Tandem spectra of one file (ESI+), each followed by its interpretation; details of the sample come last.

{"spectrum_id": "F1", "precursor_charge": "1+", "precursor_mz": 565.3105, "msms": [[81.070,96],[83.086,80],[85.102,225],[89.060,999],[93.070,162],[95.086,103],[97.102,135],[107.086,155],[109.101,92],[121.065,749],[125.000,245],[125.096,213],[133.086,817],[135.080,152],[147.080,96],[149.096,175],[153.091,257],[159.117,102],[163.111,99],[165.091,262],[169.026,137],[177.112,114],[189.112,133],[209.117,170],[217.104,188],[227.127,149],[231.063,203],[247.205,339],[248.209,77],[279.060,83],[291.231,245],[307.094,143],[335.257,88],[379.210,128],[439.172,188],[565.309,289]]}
Ion C27H50O10P+, likely [M+H]+ of C27H49O10P; structure open. (p = 0.71). Retention time: 295 s.
Chance of each structure for C27H49O10P [M+H]+: 37% CCCCCCCCCc1ccc(OCCOCCOCCOCCOCCOCCOP(=O)(O)O)cc1; 12% CCCCCCCCCc1ccccc1OCCOCCOCCOCCOCCOCCOP(=O)(O)O; 4% CC(C)CC(C)CC(C)c1ccccc1OCCOCCOCCOCCOCCOCCOP(=O)(O)O; 47% none of these
Annotated peaks: 81.070 = C6H9+; 83.086 = C6H11+; 85.102 = C6H13+; 89.060 = C4H9O2+; 93.070 = C7H9+; 95.086 = C7H11+; 97.102 = C7H13+; 107.086 = C8H11+; 109.101 = C8H13+; 121.065 = C8H9O+; 125.000 = C2H6O4P+; 125.096 = C8H13O+; 135.080 = C9H11O+; 147.080 = C10H11O+; 149.096 = C10H13O+; 153.091 = C9H13O2+; 159.117 = C12H15+; 163.111 = C11H15O+; 165.091 = C10H13O2+; 169.026 = C4H10O5P+; 177.112 = C8H17O4+; 189.112 = C9H17O4+; 209.117 = C12H17O3+; 227.127 = C12H19O4+; 231.063 = C6H16O7P+; 247.205 = C17H27O+; 291.231 = C19H31O2+; 307.094 = C12H20O7P+; 335.257 = C21H35O3+; 439.172 = C18H32O10P+; 565.309 = C27H50O10P+ (precursor)

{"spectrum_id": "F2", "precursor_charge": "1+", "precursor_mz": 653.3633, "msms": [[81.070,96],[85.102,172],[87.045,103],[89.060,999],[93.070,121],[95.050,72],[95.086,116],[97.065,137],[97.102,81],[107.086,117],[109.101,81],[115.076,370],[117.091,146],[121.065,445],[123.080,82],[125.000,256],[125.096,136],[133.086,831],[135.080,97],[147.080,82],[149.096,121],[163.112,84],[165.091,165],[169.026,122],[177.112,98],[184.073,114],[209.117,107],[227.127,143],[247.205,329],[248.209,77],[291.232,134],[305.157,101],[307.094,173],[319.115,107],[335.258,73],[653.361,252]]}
Tentative composition C31H58O12P+. A better scan would help confirm this. (p = 0.70). Retention time: 297 s.
Chance of each structure for C31H57O12P [M+H]+: 22% CCCCCCCCCc1ccc(OCCOCCOCCOCCOCCOCCOCCOCCOP(=O)(O)O)cc1; 6% CCCCCCCCCc1ccccc1OCCOCCOCCOCCOCCOCCOCCOCCOP(=O)(O)O; 72% none of these
Annotated peaks: 81.070 = C6H9+; 85.102 = C6H13+; 87.045 = C4H7O2+; 89.060 = C4H9O2+; 93.070 = C7H9+; 95.050 = C6H7O+; 95.086 = C7H11+; 97.065 = C6H9O+; 97.102 = C7H13+; 107.086 = C8H11+; 109.101 = C8H13+; 115.076 = C6H11O2+; 117.091 = C6H13O2+; 121.065 = C8H9O+; 123.080 = C8H11O+; 125.000 = C2H6O4P+; 125.096 = C8H13O+; 135.080 = C9H11O+; 147.080 = C10H11O+; 149.096 = C10H13O+; 163.112 = C11H15O+; 165.091 = C10H13O2+; 169.026 = C4H10O5P+; 177.112 = C8H17O4+; 184.073 = C9H12O4+•; 209.117 = C12H17O3+; 227.127 = C12H19O4+; 247.205 = C17H27O+; 291.232 = C19H31O2+; 307.094 = C12H20O7P+; 319.115 = C10H24O9P+; 335.258 = C21H35O3+; 653.361 = C31H58O12P+ (precursor)

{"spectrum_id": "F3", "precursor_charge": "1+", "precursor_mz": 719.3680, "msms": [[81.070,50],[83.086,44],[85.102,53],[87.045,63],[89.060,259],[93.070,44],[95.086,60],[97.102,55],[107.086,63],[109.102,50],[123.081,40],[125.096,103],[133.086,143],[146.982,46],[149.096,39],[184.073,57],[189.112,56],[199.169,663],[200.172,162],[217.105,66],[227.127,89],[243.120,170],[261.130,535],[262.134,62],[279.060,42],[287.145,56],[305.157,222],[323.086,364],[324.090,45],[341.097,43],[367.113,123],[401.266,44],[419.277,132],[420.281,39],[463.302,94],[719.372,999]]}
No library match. No formula scored well. Low-mass fragments fit 149.096 C10H13O+, 125.096 C8H13O+, 123.081 C8H11O+, 109.102 C8H13+, 107.086 C8H11+, 97.102 C7H13+, 95.086 C7H11+, 93.070 C7H9+, 89.060 C4H9O2+, 87.045 C4H7O2+, 85.102 C6H13+, 83.086 C6H11+, 81.070 C6H9+. Retention time: 300 s.

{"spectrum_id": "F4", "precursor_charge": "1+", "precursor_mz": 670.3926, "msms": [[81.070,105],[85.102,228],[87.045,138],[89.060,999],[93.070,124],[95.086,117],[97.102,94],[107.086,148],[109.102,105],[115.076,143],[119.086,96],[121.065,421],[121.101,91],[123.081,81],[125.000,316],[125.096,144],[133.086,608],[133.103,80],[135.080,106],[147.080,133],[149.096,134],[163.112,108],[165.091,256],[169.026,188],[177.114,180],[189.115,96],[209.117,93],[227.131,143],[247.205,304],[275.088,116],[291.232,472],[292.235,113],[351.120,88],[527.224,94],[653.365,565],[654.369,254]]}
Tentative composition C31H61NO12P+. (p = 0.59). Retention time: 301 s.
Chance of each structure for C31H57O12P [M+NH4]+: 47% CCCCCCCCCc1ccc(OCCOCCOCCOCCOCCOCCOCCOCCOP(=O)(O)O)cc1; 53% none of these
Annotated peaks: 81.070 = C6H9+; 85.102 = C6H13+; 87.045 = C4H7O2+; 89.060 = C4H9O2+; 93.070 = C7H9+; 95.086 = C7H11+; 97.102 = C7H13+; 107.086 = C8H11+; 109.102 = C8H13+; 115.076 = C6H11O2+; 119.086 = C9H11+; 121.065 = C8H9O+; 121.101 = C9H13+; 123.081 = C8H11O+; 125.000 = C2H6O4P+; 125.096 = C8H13O+; 135.080 = C9H11O+; 147.080 = C10H11O+; 149.096 = C10H13O+; 163.112 = C11H15O+; 165.091 = C10H13O2+; 169.026 = C4H10O5P+; 177.114 = C11H15NO+•; 209.117 = C12H17O3+; 227.131 = C15H17NO+•; 247.205 = C17H27O+; 275.088 = C8H20O8P+; 291.232 = C19H31O2+; 351.120 = C14H24O8P+; 527.224 = C22H40O12P+; 653.365 = C31H58O12P+ (NH3 lost)

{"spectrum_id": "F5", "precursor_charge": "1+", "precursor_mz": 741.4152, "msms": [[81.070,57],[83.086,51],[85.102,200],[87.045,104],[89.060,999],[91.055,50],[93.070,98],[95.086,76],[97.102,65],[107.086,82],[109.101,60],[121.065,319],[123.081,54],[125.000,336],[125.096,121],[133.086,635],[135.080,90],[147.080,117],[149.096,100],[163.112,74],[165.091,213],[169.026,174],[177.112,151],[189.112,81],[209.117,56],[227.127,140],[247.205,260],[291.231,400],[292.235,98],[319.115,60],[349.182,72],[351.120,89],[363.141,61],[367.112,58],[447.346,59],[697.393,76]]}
Ion C35H66O14P+, likely [M+H]+ of C35H65O14P; structure open. (p = 0.78). Retention time: 301 s.
Chance of each structure for C35H65O14P [M+H]+: 47% CCCCCCCCCc1ccc(OCCOCCOCCOCCOCCOCCOCCOCCOCCOCCOP(=O)(O)O)cc1; 5% CCCCCCCCCc1ccccc1OCCOCCOCCOCCOCCOCCOCCOCCOCCOCCOP(=O)(O)O; 48% none of these
Annotated peaks: 81.070 = C6H9+; 83.086 = C6H11+; 85.102 = C6H13+; 87.045 = C4H7O2+; 89.060 = C4H9O2+; 91.055 = C7H7+; 93.070 = C7H9+; 95.086 = C7H11+; 97.102 = C7H13+; 107.086 = C8H11+; 109.101 = C8H13+; 121.065 = C8H9O+; 123.081 = C8H11O+; 125.000 = C2H6O4P+; 125.096 = C8H13O+; 135.080 = C9H11O+; 147.080 = C10H11O+; 149.096 = C10H13O+; 163.112 = C11H15O+; 165.091 = C10H13O2+; 169.026 = C4H10O5P+; 177.112 = C8H17O4+; 189.112 = C9H17O4+; 209.117 = C12H17O3+; 227.127 = C12H19O4+; 247.205 = C17H27O+; 291.231 = C19H31O2+; 319.115 = C10H24O9P+; 351.120 = C14H24O8P+; 363.141 = C12H28O10P+; 447.346 = C28H47O4+; 697.393 = C33H62O13P+ (C2H4O lost)

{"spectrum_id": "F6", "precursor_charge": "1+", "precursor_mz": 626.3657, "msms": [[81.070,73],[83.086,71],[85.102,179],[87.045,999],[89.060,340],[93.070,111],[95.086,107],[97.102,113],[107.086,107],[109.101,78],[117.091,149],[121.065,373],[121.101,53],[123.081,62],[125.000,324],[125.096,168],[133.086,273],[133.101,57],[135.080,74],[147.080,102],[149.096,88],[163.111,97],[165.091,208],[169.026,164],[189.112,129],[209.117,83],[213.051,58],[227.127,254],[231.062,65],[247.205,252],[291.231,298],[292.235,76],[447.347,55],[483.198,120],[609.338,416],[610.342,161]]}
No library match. Formula candidates: C29H57NO11P+ (96% of fragment height); C34H53NNaO8+ (96% of fragment height). Neutral losses: NH3 to 609.338. Low-mass fragments fit 149.096 C10H13O+, 135.080 C9H11O+, 125.096 C8H13O+, 123.081 C8H11O+, 121.101 C9H13+, 121.065 C8H9O+, 117.091 C6H13O2+, 109.101 C8H13+, 107.086 C8H11+, 97.102 C7H13+, 95.086 C7H11+, 93.070 C7H9+, 89.060 C4H9O2+, 87.045 C4H7O2+, 85.102 C6H13+, 83.086 C6H11+, 81.070 C6H9+. Retention time: 302 s.

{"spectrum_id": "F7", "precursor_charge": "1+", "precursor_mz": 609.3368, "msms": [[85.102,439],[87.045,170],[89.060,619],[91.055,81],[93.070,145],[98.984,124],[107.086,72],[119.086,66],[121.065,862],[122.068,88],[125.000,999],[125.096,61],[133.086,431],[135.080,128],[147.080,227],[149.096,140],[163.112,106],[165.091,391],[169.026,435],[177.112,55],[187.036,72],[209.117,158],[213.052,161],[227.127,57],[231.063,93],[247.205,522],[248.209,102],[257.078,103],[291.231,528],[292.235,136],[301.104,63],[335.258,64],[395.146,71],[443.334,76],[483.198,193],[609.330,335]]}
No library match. No formula scored well. Low-mass fragments fit 135.080 C9H11O+, 125.096 C8H13O+, 121.065 C8H9O+, 119.086 C9H11+, 107.086 C8H11+, 93.070 C7H9+, 91.055 C7H7+, 89.060 C4H9O2+, 87.045 C4H7O2+, 85.102 C6H13+. Retention time: 304 s.

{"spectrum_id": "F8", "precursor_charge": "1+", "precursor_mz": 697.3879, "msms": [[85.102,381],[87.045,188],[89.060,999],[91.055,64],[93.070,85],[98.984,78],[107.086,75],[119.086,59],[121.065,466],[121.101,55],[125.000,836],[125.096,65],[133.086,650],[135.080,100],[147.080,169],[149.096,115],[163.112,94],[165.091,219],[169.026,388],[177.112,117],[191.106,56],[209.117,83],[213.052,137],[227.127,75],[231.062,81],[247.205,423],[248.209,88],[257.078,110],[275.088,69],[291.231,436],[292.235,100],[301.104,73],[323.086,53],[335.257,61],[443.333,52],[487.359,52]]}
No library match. No formula scored well. Low-mass fragments fit 149.096 C10H13O+, 135.080 C9H11O+, 125.096 C8H13O+, 121.101 C9H13+, 121.065 C8H9O+, 119.086 C9H11+, 107.086 C8H11+, 93.070 C7H9+, 91.055 C7H7+, 89.060 C4H9O2+, 87.045 C4H7O2+, 85.102 C6H13+. Retention time: 305 s.

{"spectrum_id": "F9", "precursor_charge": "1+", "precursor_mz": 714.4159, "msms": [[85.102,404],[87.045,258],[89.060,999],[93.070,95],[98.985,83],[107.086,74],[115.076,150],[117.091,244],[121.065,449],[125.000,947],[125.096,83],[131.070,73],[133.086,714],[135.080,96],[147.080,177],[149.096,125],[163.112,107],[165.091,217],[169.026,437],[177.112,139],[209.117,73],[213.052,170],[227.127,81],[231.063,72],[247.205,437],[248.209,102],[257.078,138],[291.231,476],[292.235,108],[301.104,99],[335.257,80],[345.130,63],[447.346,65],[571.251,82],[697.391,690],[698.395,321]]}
Tentative composition C33H65NO13P+. (p = 0.56). Retention time: 305 s.
Chance of each structure for C33H61O13P [M+NH4]+: 30% CCCCCCCCCc1ccc(OCCOCCOCCOCCOCCOCCOCCOCCOCCOP(=O)(O)O)cc1; 7% CCCCCCCCCc1ccccc1OCCOCCOCCOCCOCCOCCOCCOCCOCCOP(=O)(O)O; 63% none of these
Annotated peaks: 85.102 = C6H13+; 87.045 = C4H7O2+; 89.060 = C4H9O2+; 93.070 = C7H9+; 98.985 = H4O4P+; 107.086 = C8H11+; 115.076 = C6H11O2+; 117.091 = C6H13O2+; 121.065 = C8H9O+; 125.000 = C2H6O4P+; 125.096 = C8H13O+; 131.070 = C6H11O3+; 135.080 = C9H11O+; 147.080 = C10H11O+; 149.096 = C10H13O+; 163.112 = C11H15O+; 165.091 = C10H13O2+; 169.026 = C4H10O5P+; 177.112 = C8H17O4+; 209.117 = C12H17O3+; 213.052 = C6H14O6P+; 227.127 = C12H19O4+; 231.063 = C6H16O7P+; 247.205 = C17H27O+; 257.078 = C8H18O7P+; 291.231 = C19H31O2+; 301.104 = C10H22O8P+; 335.257 = C21H35O3+; 345.130 = C12H26O9P+; 571.251 = C24H44O13P+; 697.391 = C33H62O13P+ (NH3 lost)

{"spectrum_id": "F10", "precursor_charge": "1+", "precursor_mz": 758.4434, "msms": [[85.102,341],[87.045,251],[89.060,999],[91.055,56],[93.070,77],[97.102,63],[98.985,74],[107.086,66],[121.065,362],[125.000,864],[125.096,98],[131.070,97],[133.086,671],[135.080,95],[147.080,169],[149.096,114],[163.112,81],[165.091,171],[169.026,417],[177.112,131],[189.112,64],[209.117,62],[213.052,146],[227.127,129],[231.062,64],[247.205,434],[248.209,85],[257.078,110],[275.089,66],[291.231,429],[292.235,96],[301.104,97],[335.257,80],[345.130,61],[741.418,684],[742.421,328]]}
Tentatively CCCCCCCCCc1ccc(OCCOCCOCCOCCOCCOCCOCCOCCOCCOCCOP(=O)(O)O)cc1 or a related isomer (C35H65O14P, [M+NH4]+). (p = 0.51). Retention time: 305 s.
Chance of each structure for C35H65O14P [M+NH4]+: 34% CCCCCCCCCc1ccc(OCCOCCOCCOCCOCCOCCOCCOCCOCCOCCOP(=O)(O)O)cc1; 15% CCCCCCCCCc1ccccc1OCCOCCOCCOCCOCCOCCOCCOCCOCCOCCOP(=O)(O)O; 51% none of these
Annotated peaks: 85.102 = C6H13+; 87.045 = C4H7O2+; 89.060 = C4H9O2+; 91.055 = C7H7+; 93.070 = C7H9+; 97.102 = C7H13+; 98.985 = H4O4P+; 107.086 = C8H11+; 121.065 = C8H9O+; 125.000 = C2H6O4P+; 125.096 = C8H13O+; 131.070 = C6H11O3+; 135.080 = C9H11O+; 147.080 = C10H11O+; 149.096 = C10H13O+; 163.112 = C11H15O+; 165.091 = C10H13O2+; 169.026 = C4H10O5P+; 177.112 = C8H17O4+; 189.112 = C9H17O4+; 209.117 = C12H17O3+; 213.052 = C6H14O6P+; 227.127 = C12H19O4+; 231.062 = C6H16O7P+; 247.205 = C17H27O+; 257.078 = C8H18O7P+; 275.089 = C8H20O8P+; 291.231 = C19H31O2+; 301.104 = C10H22O8P+; 335.257 = C21H35O3+; 345.130 = C12H26O9P+; 741.418 = C35H66O14P+ (NH3 lost)

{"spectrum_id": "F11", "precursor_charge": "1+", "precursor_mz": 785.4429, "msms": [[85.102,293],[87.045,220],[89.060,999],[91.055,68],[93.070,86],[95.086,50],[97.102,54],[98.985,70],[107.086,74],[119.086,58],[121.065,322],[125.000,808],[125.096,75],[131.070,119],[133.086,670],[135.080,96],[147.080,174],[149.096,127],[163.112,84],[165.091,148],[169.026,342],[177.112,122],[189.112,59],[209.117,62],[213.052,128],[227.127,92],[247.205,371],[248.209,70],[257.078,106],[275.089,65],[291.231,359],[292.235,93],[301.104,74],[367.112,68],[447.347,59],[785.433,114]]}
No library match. No formula scored well. Low-mass fragments fit 135.080 C9H11O+, 131.070 C6H11O3+, 125.096 C8H13O+, 121.065 C8H9O+, 119.086 C9H11+, 107.086 C8H11+, 97.102 C7H13+, 95.086 C7H11+, 93.070 C7H9+, 91.055 C7H7+, 89.060 C4H9O2+, 87.045 C4H7O2+, 85.102 C6H13+. Retention time: 306 s.

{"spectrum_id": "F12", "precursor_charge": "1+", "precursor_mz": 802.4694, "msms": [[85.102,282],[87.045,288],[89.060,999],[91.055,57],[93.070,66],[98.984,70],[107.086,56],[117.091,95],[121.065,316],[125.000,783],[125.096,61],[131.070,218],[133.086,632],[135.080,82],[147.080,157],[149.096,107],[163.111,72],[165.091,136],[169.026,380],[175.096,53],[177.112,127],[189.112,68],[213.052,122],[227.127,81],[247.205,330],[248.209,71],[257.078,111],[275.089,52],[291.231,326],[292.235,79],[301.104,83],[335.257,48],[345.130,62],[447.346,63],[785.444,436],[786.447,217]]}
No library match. No formula scored well. Neutral losses: NH3 to 785.444. Low-mass fragments fit 149.096 C10H13O+, 135.080 C9H11O+, 131.070 C6H11O3+, 125.096 C8H13O+, 121.065 C8H9O+, 117.091 C6H13O2+, 107.086 C8H11+, 93.070 C7H9+, 91.055 C7H7+, 89.060 C4H9O2+, 87.045 C4H7O2+, 85.102 C6H13+. Retention time: 306 s.

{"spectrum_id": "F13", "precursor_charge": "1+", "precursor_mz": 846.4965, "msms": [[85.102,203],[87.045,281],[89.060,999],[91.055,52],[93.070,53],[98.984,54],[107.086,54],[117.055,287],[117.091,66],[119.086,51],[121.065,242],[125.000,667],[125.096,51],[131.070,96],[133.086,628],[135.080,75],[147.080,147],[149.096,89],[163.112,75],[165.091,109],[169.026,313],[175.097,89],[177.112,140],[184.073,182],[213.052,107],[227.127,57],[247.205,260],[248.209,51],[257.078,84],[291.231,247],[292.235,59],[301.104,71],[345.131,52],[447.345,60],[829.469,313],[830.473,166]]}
Ion C39H77NO16P+, likely [M+NH4]+ of C39H73O16P; structure open. (p = 0.72). Retention time: 307 s.
Chance of each structure for C39H73O16P [M+NH4]+: 17% CCCCCCCCCc1ccc(OCCOCCOCCOCCOCCOCCOCCOCCOCCOCCOCCOCCOP(=O)(O)O)cc1 (in silico); 83% none of these
Annotated peaks: 85.102 = C6H13+; 87.045 = C4H7O2+; 89.060 = C4H9O2+; 91.055 = C7H7+; 93.070 = C7H9+; 98.984 = H4O4P+; 107.086 = C8H11+; 117.055 = C5H9O3+; 117.091 = C6H13O2+; 119.086 = C9H11+; 121.065 = C8H9O+; 125.000 = C2H6O4P+; 125.096 = C8H13O+; 131.070 = C6H11O3+; 135.080 = C9H11O+; 147.080 = C10H11O+; 149.096 = C10H13O+; 163.112 = C11H15O+; 165.091 = C10H13O2+; 169.026 = C4H10O5P+; 175.097 = C8H15O4+; 177.112 = C8H17O4+; 184.073 = C5H15NO4P+; 213.052 = C6H14O6P+; 227.127 = C12H19O4+; 247.205 = C17H27O+; 257.078 = C8H18O7P+; 291.231 = C19H31O2+; 301.104 = C10H22O8P+; 345.131 = C12H26O9P+; 447.345 = C28H47O4+; 829.469 = C39H74O16P+ (NH3 lost)

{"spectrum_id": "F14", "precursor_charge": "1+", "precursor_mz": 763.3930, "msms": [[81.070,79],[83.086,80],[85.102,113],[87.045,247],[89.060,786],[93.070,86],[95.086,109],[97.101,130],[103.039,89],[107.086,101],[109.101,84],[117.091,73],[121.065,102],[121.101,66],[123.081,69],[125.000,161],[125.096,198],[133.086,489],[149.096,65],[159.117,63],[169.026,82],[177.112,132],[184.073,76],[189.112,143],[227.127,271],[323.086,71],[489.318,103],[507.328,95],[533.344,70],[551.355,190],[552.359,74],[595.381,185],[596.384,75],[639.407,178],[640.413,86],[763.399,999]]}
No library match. No formula scored well. Low-mass fragments fit 159.117 C12H15+, 149.096 C10H13O+, 125.096 C8H13O+, 123.081 C8H11O+, 121.101 C9H13+, 121.065 C8H9O+, 117.091 C6H13O2+, 109.101 C8H13+, 107.086 C8H11+, 103.039 C4H7O3+, 97.101 C7H13+, 95.086 C7H11+, 93.070 C7H9+, 89.060 C4H9O2+, 87.045 C4H7O2+, 85.102 C6H13+, 83.086 C6H11+, 81.070 C6H9+. Retention time: 307 s.

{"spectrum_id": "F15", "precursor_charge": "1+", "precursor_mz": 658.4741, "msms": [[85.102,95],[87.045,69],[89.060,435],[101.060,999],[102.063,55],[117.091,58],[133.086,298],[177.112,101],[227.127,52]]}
Ion C32H68NO12+, likely [M+NH4]+ of C32H64O12; structure open. A better scan would help confirm this. (p = 0.71). Retention time: 308 s.
Annotated peaks: 85.102 = C6H13+; 87.045 = C4H7O2+; 89.060 = C4H9O2+; 101.060 = C5H9O2+; 117.091 = C6H13O2+; 177.112 = C8H17O4+; 227.127 = C12H19O4+

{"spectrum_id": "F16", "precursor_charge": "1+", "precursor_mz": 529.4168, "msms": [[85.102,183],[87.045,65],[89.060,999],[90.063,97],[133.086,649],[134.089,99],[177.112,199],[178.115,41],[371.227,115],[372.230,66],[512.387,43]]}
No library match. No formula scored well. Low-mass fragments fit 89.060 C4H9O2+, 87.045 C4H7O2+, 85.102 C6H13+. Retention time: 311 s.

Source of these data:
Listed for the study as a whole: Homo sapiens, environmental samples
Instrument: Orbitrap (Q-Exactive)
Preparation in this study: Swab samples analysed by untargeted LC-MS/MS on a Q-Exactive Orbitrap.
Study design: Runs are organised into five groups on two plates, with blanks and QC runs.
Sample: material: swab
MassIVE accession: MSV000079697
